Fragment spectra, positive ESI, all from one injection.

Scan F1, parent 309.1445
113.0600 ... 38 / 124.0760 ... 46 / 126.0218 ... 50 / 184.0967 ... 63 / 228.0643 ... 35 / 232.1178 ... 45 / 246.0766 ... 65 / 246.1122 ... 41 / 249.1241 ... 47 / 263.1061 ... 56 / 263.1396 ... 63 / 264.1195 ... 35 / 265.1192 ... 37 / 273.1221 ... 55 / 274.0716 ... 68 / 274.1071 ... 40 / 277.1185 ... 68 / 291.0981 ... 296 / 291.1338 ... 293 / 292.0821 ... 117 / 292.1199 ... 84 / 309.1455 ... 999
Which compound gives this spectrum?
Composition C15H21N2O5+; not identified further. Confidence 0.99. Retention 136 s.
Fragment ions: m/z 309.1455 C15H21N2O5+ (precursor) | m/z 291.1338 C15H19N2O4+ loss of H2O | m/z 277.1185 C14H17N2O4+ loss of CH4O | m/z 274.1071 C15H16NO4+ loss of H2O + NH3 | m/z 265.1192 C13H17N2O4+ loss of C2H4O | m/z 263.1396 C14H19N2O3+ loss of CH2O2 | m/z 249.1241 C13H17N2O3+ loss of C2H4O2 | m/z 246.1122 C14H16NO3+ loss of CH5NO2 | m/z 246.0766 C13H12NO4+ loss of C2H9NO | m/z 232.1178 C10H18NO5+ loss of C5H3N | m/z 184.0967 C9H14NO3+ loss of C6H7NO2 | m/z 124.0760 C7H10NO+ loss of C8H11NO4 | m/z 113.0600 C6H9O2+ loss of C9H12N2O3

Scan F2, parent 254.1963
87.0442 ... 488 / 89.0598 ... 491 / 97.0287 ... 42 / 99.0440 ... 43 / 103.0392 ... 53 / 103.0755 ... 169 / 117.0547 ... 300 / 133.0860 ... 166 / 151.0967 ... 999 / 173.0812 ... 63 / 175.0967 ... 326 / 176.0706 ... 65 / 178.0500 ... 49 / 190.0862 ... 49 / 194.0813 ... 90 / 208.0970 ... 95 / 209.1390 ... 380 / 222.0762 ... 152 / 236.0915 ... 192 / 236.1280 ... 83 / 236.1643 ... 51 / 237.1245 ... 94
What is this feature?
Likely formula C11H24O5 ([M+NH4]+, ion C11H28NO5+). Confidence 0.88. Retention 164 s.
Fragment ions: m/z 209.1390 C9H21O5+ loss of C2H7N | m/z 151.0967 C6H15O4+ loss of C5H13NO | m/z 133.0860 C6H13O3+ loss of C5H15NO2 | m/z 117.0547 C5H9O3+ loss of C6H19NO2 | m/z 103.0755 C5H11O2+ loss of C6H17NO3 | m/z 103.0392 C4H7O3+ loss of C7H21NO2 | m/z 99.0440 C5H7O2+ loss of C6H21NO3 | m/z 97.0287 C5H5O2+ loss of C6H23NO3 | m/z 89.0598 C4H9O2+ loss of C7H19NO3 | m/z 87.0442 C4H7O2+ loss of C7H21NO3

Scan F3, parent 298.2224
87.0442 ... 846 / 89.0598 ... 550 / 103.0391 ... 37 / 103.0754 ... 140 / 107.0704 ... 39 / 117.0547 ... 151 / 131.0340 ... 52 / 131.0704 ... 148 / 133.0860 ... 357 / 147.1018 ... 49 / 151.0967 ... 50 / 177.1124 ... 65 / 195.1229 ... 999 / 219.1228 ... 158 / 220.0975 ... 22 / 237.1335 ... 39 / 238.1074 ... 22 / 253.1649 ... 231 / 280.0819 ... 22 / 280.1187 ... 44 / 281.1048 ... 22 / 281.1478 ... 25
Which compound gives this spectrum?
Ion formula probably C13H32NO6+. Confidence 0.61. Retention 192 s.
Fragment ions: m/z 253.1649 C11H25O6+ loss of C2H7N | m/z 195.1229 C8H19O5+ loss of C5H13NO | m/z 151.0967 C6H15O4+ loss of C7H17NO2 | m/z 147.1018 C7H15O3+ loss of C6H17NO3 | m/z 133.0860 C6H13O3+ loss of C7H19NO3 | m/z 131.0704 C6H11O3+ loss of C7H21NO3 | m/z 131.0340 C5H7O4+ loss of C8H25NO2 | m/z 117.0547 C5H9O3+ loss of C8H23NO3 | m/z 103.0754 C5H11O2+ loss of C8H21NO4 | m/z 89.0598 C4H9O2+ | m/z 87.0442 C4H7O2+

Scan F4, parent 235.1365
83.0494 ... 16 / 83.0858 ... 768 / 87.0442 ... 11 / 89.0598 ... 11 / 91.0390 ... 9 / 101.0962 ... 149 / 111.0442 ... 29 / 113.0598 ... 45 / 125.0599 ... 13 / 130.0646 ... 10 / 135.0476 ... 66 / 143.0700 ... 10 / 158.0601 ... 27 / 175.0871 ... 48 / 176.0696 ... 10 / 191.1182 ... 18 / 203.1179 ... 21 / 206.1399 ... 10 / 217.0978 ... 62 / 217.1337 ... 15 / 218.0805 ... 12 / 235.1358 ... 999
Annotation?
Ion formula probably C10H20NO5+. The selected precursor is its M+1 isotope peak. Confidence 0.78. Retention 140 s.

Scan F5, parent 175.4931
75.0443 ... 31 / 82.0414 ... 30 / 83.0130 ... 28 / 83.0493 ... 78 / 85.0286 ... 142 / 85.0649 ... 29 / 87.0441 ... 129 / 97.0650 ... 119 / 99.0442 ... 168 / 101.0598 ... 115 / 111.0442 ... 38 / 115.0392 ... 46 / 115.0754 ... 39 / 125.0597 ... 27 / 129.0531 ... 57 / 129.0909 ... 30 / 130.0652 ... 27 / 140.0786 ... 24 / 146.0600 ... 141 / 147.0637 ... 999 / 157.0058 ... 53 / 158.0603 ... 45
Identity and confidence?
Formula: undetermined. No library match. Retention 169 s.

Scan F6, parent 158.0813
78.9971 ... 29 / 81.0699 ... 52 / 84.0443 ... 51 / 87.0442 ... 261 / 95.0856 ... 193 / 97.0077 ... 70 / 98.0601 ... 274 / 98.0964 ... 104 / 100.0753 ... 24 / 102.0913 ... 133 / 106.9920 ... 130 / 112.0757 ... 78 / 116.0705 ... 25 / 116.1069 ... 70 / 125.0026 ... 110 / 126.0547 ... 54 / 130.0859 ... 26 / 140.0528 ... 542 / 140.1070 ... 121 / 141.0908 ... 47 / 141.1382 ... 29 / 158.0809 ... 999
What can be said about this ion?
Composition C7H12NO3+; not identified further. Retention 187 s.

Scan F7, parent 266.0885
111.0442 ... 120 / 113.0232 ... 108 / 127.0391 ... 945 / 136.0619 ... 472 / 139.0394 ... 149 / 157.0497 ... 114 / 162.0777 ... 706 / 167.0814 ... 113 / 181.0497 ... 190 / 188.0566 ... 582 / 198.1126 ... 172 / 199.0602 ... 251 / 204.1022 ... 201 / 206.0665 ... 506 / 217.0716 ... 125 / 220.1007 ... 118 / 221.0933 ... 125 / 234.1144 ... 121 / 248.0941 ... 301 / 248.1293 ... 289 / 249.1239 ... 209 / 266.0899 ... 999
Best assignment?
Likely formula C10H11N5O4 ([M+H]+, ion C10H12N5O4+). Confidence 0.82. Retention 126 s.
Fragment ions: m/z 266.0899 C10H12N5O4+ (precursor) | m/z 206.0665 C8H8N5O2+ loss of C2H4O2 | m/z 188.0566 C8H6N5O+ loss of C2H6O3 | m/z 167.0814 C8H11N2O2+ loss of C2HN3O2 | m/z 162.0777 C7H8N5+ loss of C3H4O4 | m/z 157.0497 C7H9O4+ loss of C3H3N5 | m/z 139.0394 C7H7O3+ loss of C3H5N5O | m/z 136.0619 C5H6N5+ loss of C5H6O4 | m/z 127.0391 C6H7O3+ loss of C4H5N5O | m/z 113.0232 C5H5O3+ loss of C5H7N5O | m/z 111.0442 C6H7O2+ loss of C4H5N5O2

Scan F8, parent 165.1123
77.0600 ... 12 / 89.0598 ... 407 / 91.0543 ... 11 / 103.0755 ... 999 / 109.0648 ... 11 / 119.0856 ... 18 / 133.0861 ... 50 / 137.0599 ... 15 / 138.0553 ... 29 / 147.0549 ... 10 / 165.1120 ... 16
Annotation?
[M+H]+ of C7H16O4, probably Triethylene glycol monomethyl ether, COCCOCCOCCO. Confidence 0.74. Retention 127 s.
Fragment ions: m/z 165.1120 C7H17O4+ (precursor) | m/z 133.0861 C6H13O3+ loss of CH4O | m/z 103.0755 C5H11O2+ (piece *CCOCCOC) | m/z 89.0598 C4H9O2+ loss of C3H8O2
Possible structures for C7H16O4 [M+H]+ (probability): 0.74 Triethylene glycol monomethyl ether, COCCOCCOCCO | 0.26 other

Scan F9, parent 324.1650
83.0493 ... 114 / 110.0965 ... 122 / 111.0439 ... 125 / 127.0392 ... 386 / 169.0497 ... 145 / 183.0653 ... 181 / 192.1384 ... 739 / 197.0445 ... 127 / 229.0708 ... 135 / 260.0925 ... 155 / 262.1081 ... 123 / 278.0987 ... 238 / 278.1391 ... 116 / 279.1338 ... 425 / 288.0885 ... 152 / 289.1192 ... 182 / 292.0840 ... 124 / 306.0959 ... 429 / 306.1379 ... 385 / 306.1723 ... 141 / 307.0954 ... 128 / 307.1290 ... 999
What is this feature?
Small ions: 127.0392 C6H7O3+, 111.0439 C6H7O2+, 110.0965 C7H12N+, 83.0493 C5H7O+. Formula: undetermined. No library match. Retention 136 s.

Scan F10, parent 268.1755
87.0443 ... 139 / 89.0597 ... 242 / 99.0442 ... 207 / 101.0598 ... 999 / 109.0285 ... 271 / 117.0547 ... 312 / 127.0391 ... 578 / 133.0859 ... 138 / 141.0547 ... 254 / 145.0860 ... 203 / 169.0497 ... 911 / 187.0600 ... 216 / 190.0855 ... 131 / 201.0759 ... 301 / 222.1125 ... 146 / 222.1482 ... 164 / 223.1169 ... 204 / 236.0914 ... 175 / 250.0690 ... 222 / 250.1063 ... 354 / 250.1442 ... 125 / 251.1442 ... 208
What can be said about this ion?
Ion formula probably C11H26NO6+. Confidence 0.55. Retention 160 s.
Fragment ions: m/z 223.1169 C9H19O6+ loss of C2H7N | m/z 145.0860 C7H13O3+ loss of C4H13NO3 | m/z 141.0547 C7H9O3+ loss of C4H17NO3 | m/z 133.0859 C6H13O3+ loss of C5H13NO3 | m/z 127.0391 C6H7O3+ loss of C5H19NO3 | m/z 117.0547 C5H9O3+ loss of C6H17NO3 | m/z 109.0285 C6H5O2+ loss of C5H21NO4 | m/z 101.0598 C5H9O2+ loss of C6H17NO4 | m/z 99.0442 C5H7O2+ loss of C6H19NO4 | m/z 89.0597 C4H9O2+ loss of C7H17NO4 | m/z 87.0443 C4H7O2+ loss of C7H19NO4

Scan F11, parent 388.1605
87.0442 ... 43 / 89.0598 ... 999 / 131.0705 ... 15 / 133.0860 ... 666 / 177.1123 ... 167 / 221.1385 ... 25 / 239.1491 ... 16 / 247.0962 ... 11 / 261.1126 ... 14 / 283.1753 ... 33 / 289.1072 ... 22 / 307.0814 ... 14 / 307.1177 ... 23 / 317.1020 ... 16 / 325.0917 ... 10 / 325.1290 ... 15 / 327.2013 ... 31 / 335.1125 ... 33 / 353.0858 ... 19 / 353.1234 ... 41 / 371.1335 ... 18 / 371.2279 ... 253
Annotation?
Likely formula C17H22O9 ([M+NH4]+, ion C17H26NO9+). Confidence 0.87. Retention 190 s.
Fragment ions: m/z 353.1234 C17H21O8+ loss of H2O + NH3 | m/z 177.1123 C8H17O4+ | m/z 133.0860 C6H13O3+ | m/z 89.0598 C4H9O2+ | m/z 87.0442 C4H7O2+

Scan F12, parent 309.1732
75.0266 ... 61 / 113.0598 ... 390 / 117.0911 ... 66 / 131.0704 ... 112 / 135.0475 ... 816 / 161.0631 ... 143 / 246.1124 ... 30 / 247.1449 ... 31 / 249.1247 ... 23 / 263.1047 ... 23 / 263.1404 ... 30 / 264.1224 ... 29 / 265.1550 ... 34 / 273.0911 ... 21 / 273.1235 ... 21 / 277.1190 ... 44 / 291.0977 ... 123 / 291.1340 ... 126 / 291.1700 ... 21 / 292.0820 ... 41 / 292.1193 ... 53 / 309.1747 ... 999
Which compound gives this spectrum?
Small ions: 131.0704 C6H11O3+, 117.0911 C6H13O2+. Candidate ion formulas, none certain: C14H29O5S+ 0.44. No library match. Retention 178 s.

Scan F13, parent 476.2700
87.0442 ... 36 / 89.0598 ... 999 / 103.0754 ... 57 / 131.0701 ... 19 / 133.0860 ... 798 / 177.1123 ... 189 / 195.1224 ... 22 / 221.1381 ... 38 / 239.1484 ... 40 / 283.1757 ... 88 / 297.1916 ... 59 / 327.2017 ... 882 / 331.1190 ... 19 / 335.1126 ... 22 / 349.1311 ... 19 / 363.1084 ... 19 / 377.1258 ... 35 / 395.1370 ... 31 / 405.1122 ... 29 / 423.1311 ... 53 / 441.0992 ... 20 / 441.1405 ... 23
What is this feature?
Likely formula C19H38O12 ([M+NH4]+, ion C19H42NO12+). Confidence 0.78. Retention 190 s.
Fragment ions: m/z 327.2017 C14H31O8+ loss of C5H11NO4 | m/z 297.1916 C13H29O7+ loss of C6H13NO5 | m/z 283.1757 C12H27O7+ loss of C7H15NO5 | m/z 177.1123 C8H17O4+ | m/z 133.0860 C6H13O3+ | m/z 103.0754 C5H11O2+ | m/z 89.0598 C4H9O2+
Possible structures for C19H38O12 [M+NH4]+ (probability): 0.14 OCCOCCOCCOCCOCCOCCOCCOC1OCC(O)C(O)C1O (in silico) | 0.03 OCCOCCOCCOCCOCCOCCOCCOC1OC(CO)C(O)C1O (in silico) | 0.83 other

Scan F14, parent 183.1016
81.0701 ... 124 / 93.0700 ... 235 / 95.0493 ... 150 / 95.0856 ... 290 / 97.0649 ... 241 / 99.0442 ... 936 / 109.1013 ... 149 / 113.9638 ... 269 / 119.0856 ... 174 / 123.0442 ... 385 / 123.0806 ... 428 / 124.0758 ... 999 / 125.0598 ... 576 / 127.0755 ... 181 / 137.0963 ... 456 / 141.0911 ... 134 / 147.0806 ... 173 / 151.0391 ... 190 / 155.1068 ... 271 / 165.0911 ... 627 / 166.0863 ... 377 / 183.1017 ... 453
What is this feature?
Composition C10H15O3+; not identified further. Confidence 1.00. Retention 182 s.
Fragment ions: m/z 183.1017 C10H15O3+ (precursor) | m/z 165.0911 C10H13O2+ loss of H2O | m/z 155.1068 C9H15O2+ loss of CO | m/z 147.0806 C10H11O+ loss of 2 H2O | m/z 141.0911 C8H13O2+ loss of C2H2O | m/z 137.0963 C9H13O+ loss of CH2O2 | m/z 127.0755 C7H11O2+ loss of C3H4O | m/z 125.0598 C7H9O2+ loss of C3H6O | m/z 123.0806 C8H11O+ loss of C2H4O2 | m/z 123.0442 C7H7O2+ loss of C3H8O | m/z 119.0856 C9H11+ loss of CH2O2 + H2O | m/z 109.1013 C8H13+ loss of C2H2O3 | m/z 99.0442 C5H7O2+ loss of C5H8O | m/z 97.0649 C6H9O+ loss of C4H6O2 | m/z 95.0856 C7H11+ loss of C3H4O3 | m/z 95.0493 C6H7O+ loss of C4H8O2 | m/z 93.0700 C7H9+ loss of C3H6O3 | m/z 81.0701 C6H9+ loss of C4H6O3

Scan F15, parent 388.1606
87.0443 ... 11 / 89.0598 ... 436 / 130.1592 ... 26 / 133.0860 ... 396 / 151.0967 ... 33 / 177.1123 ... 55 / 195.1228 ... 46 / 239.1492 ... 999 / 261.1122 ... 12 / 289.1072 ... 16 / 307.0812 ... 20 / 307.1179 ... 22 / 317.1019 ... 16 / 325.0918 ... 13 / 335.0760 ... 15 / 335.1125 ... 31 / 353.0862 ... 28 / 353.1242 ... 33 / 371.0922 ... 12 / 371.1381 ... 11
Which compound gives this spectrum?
Ion formula probably C17H26NO9+. A better scan would help confirm this. Retention 161 s.

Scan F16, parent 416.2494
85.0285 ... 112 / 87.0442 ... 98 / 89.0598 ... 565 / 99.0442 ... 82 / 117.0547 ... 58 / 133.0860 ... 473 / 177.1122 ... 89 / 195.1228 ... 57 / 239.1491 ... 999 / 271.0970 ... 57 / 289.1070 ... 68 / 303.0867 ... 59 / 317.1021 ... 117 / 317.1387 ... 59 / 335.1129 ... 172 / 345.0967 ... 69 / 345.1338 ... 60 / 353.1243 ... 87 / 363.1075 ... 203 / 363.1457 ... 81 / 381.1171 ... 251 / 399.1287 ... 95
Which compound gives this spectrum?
Small ions: 133.0860 C6H13O3+, 117.0547 C5H9O3+, 99.0442 C5H7O2+, 89.0598 C4H9O2+, 87.0442 C4H7O2+, 85.0285 C4H5O2+. Candidate ion formulas, none certain: C17H38NO10+ 0.22. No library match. Retention 187 s.

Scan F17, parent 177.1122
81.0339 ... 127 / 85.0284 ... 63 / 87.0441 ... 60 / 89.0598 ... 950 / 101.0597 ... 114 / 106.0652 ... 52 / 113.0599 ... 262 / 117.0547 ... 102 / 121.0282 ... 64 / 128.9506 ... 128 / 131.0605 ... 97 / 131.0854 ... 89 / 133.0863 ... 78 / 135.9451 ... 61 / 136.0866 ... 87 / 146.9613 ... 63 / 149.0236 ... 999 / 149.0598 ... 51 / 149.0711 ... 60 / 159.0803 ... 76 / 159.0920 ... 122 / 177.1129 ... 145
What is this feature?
Composition C8H17O4+; not identified further. Confidence 0.97. Retention 140 s.
Fragment ions: m/z 177.1129 C8H17O4+ (precursor) | m/z 133.0863 C6H13O3+ loss of C2H4O | m/z 117.0547 C5H9O3+ loss of C3H8O | m/z 113.0599 C6H9O2+ loss of C2H8O2 | m/z 101.0597 C5H9O2+ loss of C3H8O2 | m/z 89.0598 C4H9O2+ loss of C4H8O2 | m/z 87.0441 C4H7O2+ loss of C4H10O2 | m/z 85.0284 C4H5O2+ loss of C4H12O2 | m/z 81.0339 C5H5O+ loss of C3H12O3

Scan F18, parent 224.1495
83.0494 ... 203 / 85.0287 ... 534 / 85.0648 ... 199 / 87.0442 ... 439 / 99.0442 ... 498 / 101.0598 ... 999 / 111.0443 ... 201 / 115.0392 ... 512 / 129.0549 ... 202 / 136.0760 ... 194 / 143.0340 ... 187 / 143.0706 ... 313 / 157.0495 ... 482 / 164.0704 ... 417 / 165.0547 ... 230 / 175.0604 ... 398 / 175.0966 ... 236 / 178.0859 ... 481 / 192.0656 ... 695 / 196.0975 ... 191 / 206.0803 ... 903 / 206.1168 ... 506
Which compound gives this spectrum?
Ion formula probably C9H22NO5+. The call may need more than this one scan. Retention 126 s.

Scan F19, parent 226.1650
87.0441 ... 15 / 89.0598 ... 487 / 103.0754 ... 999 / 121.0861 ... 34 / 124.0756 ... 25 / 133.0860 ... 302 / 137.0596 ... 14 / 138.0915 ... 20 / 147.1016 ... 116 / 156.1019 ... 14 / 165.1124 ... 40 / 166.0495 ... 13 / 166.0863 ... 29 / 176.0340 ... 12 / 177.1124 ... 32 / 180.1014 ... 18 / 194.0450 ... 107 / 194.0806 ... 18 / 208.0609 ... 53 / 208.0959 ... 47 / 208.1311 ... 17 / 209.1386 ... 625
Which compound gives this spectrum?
[M+NH4]+ of C9H20O5, probably COCCOCCOCCOCCO. Confidence 0.71. Retention 159 s.
Fragment ions: m/z 209.1386 C9H21O5+ loss of NH3 | m/z 165.1124 C7H17O4+ loss of C2H7NO | m/z 147.1016 C7H15O3+ (piece *CCOCCOCCOC) | m/z 133.0860 C6H13O3+ loss of C3H11NO2 | m/z 103.0754 C5H11O2+ (piece *CCOCCOC) | m/z 89.0598 C4H9O2+ loss of C5H15NO3
Possible structures for C9H20O5 [M+NH4]+ (probability): 0.71 COCCOCCOCCOCCO | 0.29 other

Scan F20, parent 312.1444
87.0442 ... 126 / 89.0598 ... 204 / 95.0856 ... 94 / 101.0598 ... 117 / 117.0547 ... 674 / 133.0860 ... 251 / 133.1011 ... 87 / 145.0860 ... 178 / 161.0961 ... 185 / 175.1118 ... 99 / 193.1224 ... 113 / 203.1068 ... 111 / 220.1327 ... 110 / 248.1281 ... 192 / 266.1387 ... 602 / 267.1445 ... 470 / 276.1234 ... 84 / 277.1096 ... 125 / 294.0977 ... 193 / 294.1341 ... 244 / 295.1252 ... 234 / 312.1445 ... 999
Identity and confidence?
Likely formula C15H21NO6 ([M+H]+, ion C15H22NO6+). A better scan would help confirm this. Confidence 0.71. Retention 197 s.
Fragment ions: m/z 312.1445 C15H22NO6+ (precursor) | m/z 294.1341 C15H20NO5+ loss of H2O | m/z 276.1234 C15H18NO4+ loss of 2 H2O | m/z 266.1387 C14H20NO4+ loss of CH2O2 | m/z 248.1281 C14H18NO3+ loss of CH2O2 + H2O | m/z 220.1327 C13H18NO2+ loss of C2H4O4 | m/z 203.1068 C13H15O2+ loss of C2H7NO4 | m/z 193.1224 C12H17O2+ loss of C3H5NO4 | m/z 175.1118 C12H15O+ loss of C3H7NO5 | m/z 161.0961 C11H13O+ loss of C4H9NO5 | m/z 145.0860 C7H13O3+ loss of C8H9NO3 | m/z 133.1011 C10H13+ loss of C5H9NO6 | m/z 133.0860 C6H13O3+ loss of C9H9NO3 | m/z 117.0547 C5H9O3+ loss of C10H13NO3 | m/z 101.0598 C5H9O2+ | m/z 95.0856 C7H11+ | m/z 89.0598 C4H9O2+ | m/z 87.0442 C4H7O2+

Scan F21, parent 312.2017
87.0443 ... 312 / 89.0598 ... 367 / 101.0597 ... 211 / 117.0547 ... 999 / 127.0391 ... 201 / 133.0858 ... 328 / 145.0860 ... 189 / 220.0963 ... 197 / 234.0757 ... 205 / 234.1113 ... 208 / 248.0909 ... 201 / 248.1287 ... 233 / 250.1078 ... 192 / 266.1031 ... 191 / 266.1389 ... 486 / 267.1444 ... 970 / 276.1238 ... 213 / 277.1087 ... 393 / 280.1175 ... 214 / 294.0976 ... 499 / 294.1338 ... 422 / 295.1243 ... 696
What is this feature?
Likely formula C13H26O7 ([M+NH4]+, ion C13H30NO7+). Retention 198 s.

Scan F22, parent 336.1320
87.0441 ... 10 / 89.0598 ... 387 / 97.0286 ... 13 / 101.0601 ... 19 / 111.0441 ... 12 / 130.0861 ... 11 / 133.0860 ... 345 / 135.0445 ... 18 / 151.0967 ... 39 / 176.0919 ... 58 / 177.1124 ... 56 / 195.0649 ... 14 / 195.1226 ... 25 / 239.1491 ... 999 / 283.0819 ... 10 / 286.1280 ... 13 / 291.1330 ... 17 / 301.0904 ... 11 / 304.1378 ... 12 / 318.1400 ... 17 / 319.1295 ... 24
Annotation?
[M+NH4]+ of C10H22O9S; best candidate, uncertain: O=S(=O)(O)OCCOCCOCCOCCOCCO. Confidence 0.69. Retention 129 s.
Fragment ions: m/z 239.1491 C10H23O6+ loss of H3NO3S | m/z 177.1124 C8H17O4+ loss of C2H9NO5S | m/z 176.0919 C7H14NO4+ loss of C3H12O5S | m/z 133.0860 C6H13O3+ | m/z 89.0598 C4H9O2+
Possible structures for C10H22O9S [M+NH4]+ (probability): 0.69 O=S(=O)(O)OCCOCCOCCOCCOCCO | 0.31 other

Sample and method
Source given for the study: Ocean Environmental Samples
MS platform: Q Exactive
Method: Q Exactive LC-MS
Study: 220420 PlumesBlooms EnvMetabOrbi
